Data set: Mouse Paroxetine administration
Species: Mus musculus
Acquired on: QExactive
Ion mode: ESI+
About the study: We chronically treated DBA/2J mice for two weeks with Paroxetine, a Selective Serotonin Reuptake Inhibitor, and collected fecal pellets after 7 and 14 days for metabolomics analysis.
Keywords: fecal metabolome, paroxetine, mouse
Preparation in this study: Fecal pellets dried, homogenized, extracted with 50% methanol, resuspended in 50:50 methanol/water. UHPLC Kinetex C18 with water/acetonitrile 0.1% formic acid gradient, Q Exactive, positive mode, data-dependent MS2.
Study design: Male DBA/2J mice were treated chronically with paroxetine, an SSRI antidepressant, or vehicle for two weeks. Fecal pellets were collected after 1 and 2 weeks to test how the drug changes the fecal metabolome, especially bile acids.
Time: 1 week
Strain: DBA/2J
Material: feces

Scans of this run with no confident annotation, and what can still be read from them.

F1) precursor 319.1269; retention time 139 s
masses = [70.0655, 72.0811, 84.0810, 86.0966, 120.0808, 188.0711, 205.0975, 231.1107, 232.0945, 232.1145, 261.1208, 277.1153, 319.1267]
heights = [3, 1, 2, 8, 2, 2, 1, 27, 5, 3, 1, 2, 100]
annotation = ["C4H8N+", "C4H10N+", "C5H10N+", "C5H12N+", "", "C11H10NO2+", "C11H13N2O2+", "C11H16N2NaO2+ (loss of C3H4O3)", "C11H15NNaO3+ (loss of C3H5NO2)", "", "C12H18N2NaO3+ (loss of C2H2O2)", "C12H18N2NaO4+ (loss of C2H2O)", "precursor"]
ID: Ion formula probably C14H20N2NaO5+.

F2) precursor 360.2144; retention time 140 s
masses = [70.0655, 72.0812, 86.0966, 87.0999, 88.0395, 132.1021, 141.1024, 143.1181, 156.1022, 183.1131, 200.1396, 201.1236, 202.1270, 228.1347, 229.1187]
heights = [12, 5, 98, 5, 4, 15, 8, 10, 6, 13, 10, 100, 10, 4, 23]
annotation = ["C4H8N+", "C4H10N+", "C5H12N+", "", "C3H6NO2+", "C6H14NO2+", "C7H13N2O+", "C7H15N2O+", "C8H14NO2+", "C9H15N2O2+", "C9H18N3O2+", "C9H17N2O3+", "", "C10H18N3O3+", "C10H17N2O4+"]
ID: Tentatively Leu-Asp-Ile, CCC(C)C(NC(=O)C(CC(=O)O)NC(=O)C(N)CC(C)C)C(=O)O or a related isomer (C16H29N3O6, [M+H]+).
Candidates for C16H29N3O6 [M+H]+, with the chance of each: 0.13 Ile-Asp-Ile, CCC(C)C(N)C(=O)NC(CC(=O)O)C(=O)NC(C(=O)O)C(C)CC; 0.08 Leu-Asp-Ile, CCC(C)C(NC(=O)C(CC(=O)O)NC(=O)C(N)CC(C)C)C(=O)O; 0.06 Ile-Asp-Leu, CCC(C)C(N)C(=O)NC(CC(=O)O)C(=O)NC(CC(C)C)C(=O)O; 0.06 Leu-Asp-Leu, CC(C)CC(N)C(=O)NC(CC(=O)O)C(=O)NC(CC(C)C)C(=O)O; 0.67 not listed

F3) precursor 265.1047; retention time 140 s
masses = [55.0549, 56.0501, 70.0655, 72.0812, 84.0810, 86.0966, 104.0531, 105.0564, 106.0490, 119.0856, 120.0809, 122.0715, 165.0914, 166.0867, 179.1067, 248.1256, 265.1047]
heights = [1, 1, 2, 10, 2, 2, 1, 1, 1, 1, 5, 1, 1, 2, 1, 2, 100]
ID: Fragments with one fitting formula: 119.0856 C9H11+, 86.0966 C5H12N+, 84.0810 C5H10N+, 72.0812 C4H10N+, 70.0655 C4H8N+, 56.0501 C3H6N+, 55.0549 C4H7+. Often a marker: 86.0966 (leucine or isoleucine immonium), 84.0810 (lysine or pipecolate immonium), 70.0655 (proline immonium); isomers are possible. Formula: undetermined. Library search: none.

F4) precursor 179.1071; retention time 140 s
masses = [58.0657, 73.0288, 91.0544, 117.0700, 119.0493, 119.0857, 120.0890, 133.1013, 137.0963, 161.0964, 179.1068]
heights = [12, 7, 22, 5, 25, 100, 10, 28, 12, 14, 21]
annotation = ["", "C3H5O2+", "C7H7+ (loss of C4H8O2)", "C9H9+ (loss of C2H6O2)", "C8H7O+ (loss of C3H8O)", "C9H11+ (loss of C2H4O2)", "", "C10H13+ (loss of CH2O2)", "C9H13O+ (loss of C2H2O)", "C11H13O+ (loss of H2O)", "precursor"]
ID: C11H15O2+; most likely C11H14O2 as [M+H]+. No structure assigned.

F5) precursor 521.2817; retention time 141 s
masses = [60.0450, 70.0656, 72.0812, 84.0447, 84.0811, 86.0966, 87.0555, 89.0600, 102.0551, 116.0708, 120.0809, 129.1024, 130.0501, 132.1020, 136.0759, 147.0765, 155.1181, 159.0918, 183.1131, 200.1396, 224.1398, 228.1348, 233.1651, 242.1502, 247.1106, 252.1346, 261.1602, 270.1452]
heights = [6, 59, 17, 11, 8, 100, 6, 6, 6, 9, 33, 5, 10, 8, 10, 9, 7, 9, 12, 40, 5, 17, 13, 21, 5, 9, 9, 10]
annotation = ["C2H6NO+", "C4H8N+", "C4H10N+", "C4H6NO+", "C5H10N+", "C5H12N+", "C3H7N2O+", "C4H9O2+", "C4H8NO2+", "C5H10NO2+", "", "C6H13N2O+", "C5H8NO3+", "C6H14NO2+", "C8H10NO+", "C5H11N2O3+", "C8H15N2O+", "C10H11N2+", "C9H15N2O2+", "C9H18N3O2+", "C11H18N3O2+", "C10H18N3O3+", "C14H21N2O+", "C11H20N3O3+", "", "C12H18N3O3+", "C15H21N2O2+", "C12H20N3O4+"]
ID: Ion formula probably C22H41N4O10+. This spectrum alone may not be enough to confirm it.

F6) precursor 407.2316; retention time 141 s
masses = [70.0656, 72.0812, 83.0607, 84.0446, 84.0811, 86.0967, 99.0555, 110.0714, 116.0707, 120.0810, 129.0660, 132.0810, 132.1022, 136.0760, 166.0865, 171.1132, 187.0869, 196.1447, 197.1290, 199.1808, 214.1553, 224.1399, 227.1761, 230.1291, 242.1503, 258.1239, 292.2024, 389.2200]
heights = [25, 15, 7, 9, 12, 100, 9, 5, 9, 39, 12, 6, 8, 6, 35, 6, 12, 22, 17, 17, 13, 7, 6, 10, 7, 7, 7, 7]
annotation = ["C4H8N+", "C4H10N+", "C4H7N2+", "C4H6NO+", "C5H10N+", "C5H12N+", "C4H7N2O+", "C5H8N3+", "C5H10NO2+", "", "C5H9N2O2+", "C9H10N+", "C6H14NO2+", "C8H10NO+", "C9H12NO2+", "C8H15N2O2+", "C11H11N2O+", "C10H18N3O+", "C10H17N2O2+", "C11H23N2O+", "C10H20N3O2+", "C11H18N3O2+", "C12H23N2O2+", "C13H16N3O+", "C11H20N3O3+", "C14H16N3O2+", "C16H26N3O2+", "C20H29N4O4+ (loss of H2O)"]
ID: Tentatively Gln-Ile-Phe, CCC(C)C(NC(=O)C(N)CCC(N)=O)C(=O)NC(Cc1ccccc1)C(=O)O or a related isomer (C20H30N4O5, [M+H]+).
Candidates for C20H30N4O5 [M+H]+, with the chance of each: 0.26 Gln-Ile-Phe, CCC(C)C(NC(=O)C(N)CCC(N)=O)C(=O)NC(Cc1ccccc1)C(=O)O; 0.08 Gln-Leu-Phe, CC(C)CC(NC(=O)C(N)CCC(N)=O)C(=O)NC(Cc1ccccc1)C(=O)O; 0.66 not listed

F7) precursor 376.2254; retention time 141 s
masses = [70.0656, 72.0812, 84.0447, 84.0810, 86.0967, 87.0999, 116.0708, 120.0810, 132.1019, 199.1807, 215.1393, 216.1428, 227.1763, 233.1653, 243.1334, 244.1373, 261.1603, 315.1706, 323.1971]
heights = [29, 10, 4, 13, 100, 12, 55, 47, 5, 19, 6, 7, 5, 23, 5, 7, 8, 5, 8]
annotation = ["C4H8N+", "C4H10N+", "C4H6NO+", "C5H10N+", "C5H12N+", "", "C5H10NO2+", "", "C6H14NO2+", "C11H23N2O+", "C10H19N2O3+", "", "C12H23N2O2+", "C14H21N2O+", "C11H19N2O4+", "", "C15H21N2O2+", "C18H23N2O3+ (loss of C2H7NO)", "C17H27N2O4+ (loss of C3H3N)"]
ID: Tentatively Leu-Phe-Pro, CC(C)CC(N)C(=O)NC(Cc1ccccc1)C(=O)N1CCCC1C(=O)O or a related isomer (C20H29N3O4, [M+H]+).
Candidates for C20H29N3O4 [M+H]+, with the chance of each: 0.25 Leu-Phe-Pro, CC(C)CC(N)C(=O)NC(Cc1ccccc1)C(=O)N1CCCC1C(=O)O; 0.09 Ile-Phe-Pro, CCC(C)C(N)C(=O)NC(Cc1ccccc1)C(=O)N1CCCC1C(=O)O; 0.04 Phe-Leu-Pro, CC(C)CC(NC(=O)C(N)Cc1ccccc1)C(=O)N1CCCC1C(=O)O; 0.04 Phe-Ile-Pro, CCC(C)C(NC(=O)C(N)Cc1ccccc1)C(=O)N1CCCC1C(=O)O; 0.58 not listed

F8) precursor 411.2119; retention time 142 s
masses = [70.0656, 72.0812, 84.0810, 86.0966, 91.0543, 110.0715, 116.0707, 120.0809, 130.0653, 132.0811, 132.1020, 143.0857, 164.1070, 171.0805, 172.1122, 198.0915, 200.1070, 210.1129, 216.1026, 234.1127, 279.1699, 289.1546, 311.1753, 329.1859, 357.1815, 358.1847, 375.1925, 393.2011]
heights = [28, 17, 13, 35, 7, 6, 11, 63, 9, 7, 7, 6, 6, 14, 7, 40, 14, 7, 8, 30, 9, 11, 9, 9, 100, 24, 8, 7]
annotation = ["C4H8N+", "C4H10N+", "C5H10N+", "C5H12N+", "C7H7+", "", "C5H10NO2+", "", "C9H8N+", "C9H10N+", "C6H14NO2+", "C11H11+", "C10H14NO+", "C12H11O+", "C12H14N+", "C13H12NO+", "C13H14NO+", "C11H16NO3+", "C13H14NO2+", "C13H16NO3+", "C15H23N2O3+", "C16H21N2O3+", "C19H23N2O2+", "C19H25N2O3+ (loss of CH6O4)", "C20H25N2O4+ (loss of 3 H2O)", "", "C20H27N2O5+ (loss of 2 H2O)", "C20H29N2O6+ (loss of H2O)"]
ID: C20H31N2O7+; most likely C20H30N2O7 as [M+H]+. No structure assigned.
